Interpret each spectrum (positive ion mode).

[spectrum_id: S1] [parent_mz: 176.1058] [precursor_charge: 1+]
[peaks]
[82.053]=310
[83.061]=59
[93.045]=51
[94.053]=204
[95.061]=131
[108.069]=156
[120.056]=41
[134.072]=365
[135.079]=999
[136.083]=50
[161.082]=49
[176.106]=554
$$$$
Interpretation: Best ion formula, uncertain: C9H15NNaO+. This ion alone may not settle the call. It comes off at 1048 s.

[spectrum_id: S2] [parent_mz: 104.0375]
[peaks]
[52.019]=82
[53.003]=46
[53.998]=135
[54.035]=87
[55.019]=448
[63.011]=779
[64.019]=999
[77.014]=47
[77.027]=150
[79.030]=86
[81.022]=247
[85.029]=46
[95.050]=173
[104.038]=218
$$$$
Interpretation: Mass differences fit HCN to 77.027. Small ions: 64.019 C4H2N+, 52.019 C3H2N+. It comes off at 1043 s.

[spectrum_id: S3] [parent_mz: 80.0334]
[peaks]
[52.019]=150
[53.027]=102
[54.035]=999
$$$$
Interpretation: No annotation. It comes off at 1039 s.

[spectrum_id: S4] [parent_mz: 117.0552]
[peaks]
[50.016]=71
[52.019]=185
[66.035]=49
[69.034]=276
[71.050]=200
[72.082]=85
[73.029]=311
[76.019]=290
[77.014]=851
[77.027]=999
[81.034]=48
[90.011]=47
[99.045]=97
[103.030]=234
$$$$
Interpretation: Best ion formula, uncertain: C5H9O3+. Some main peaks are unassigned, so the spectrum may be mixed. It comes off at 1040 s.

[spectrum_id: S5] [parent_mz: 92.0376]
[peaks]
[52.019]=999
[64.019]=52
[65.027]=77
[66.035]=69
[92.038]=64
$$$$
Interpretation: Small ions: 64.019 C4H2N+, 52.019 C3H2N+. It comes off at 1040 s.

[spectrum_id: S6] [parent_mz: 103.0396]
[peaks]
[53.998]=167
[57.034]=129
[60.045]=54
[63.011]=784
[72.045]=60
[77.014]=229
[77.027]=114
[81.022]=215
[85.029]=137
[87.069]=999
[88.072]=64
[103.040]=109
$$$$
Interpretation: Best ion formula, uncertain: C4H7O3+. Some main peaks are unassigned, so the spectrum may be mixed. It comes off at 1048 s.

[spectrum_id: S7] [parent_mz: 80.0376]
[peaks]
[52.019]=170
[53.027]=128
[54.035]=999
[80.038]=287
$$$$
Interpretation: Mass differences fit HCN to 53.027. Small ions: 52.019 C3H2N+. It comes off at 1042 s.

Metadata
Organism or sample type: Equus caballus
Study design: Plasma from Arabian horses with equine metabolic syndrome (obesity, hyperinsulinemia) and matched controls was profiled by untargeted LC-MS to find metabolic markers. Groups are control, EMS and EMS treated.
Material: blood plasma
Method: dd-MS2 acquisition
Study: Metabolomics Workbench ST000244 - GNPS - Metabolomic Diagnosis in Horse
MassIVE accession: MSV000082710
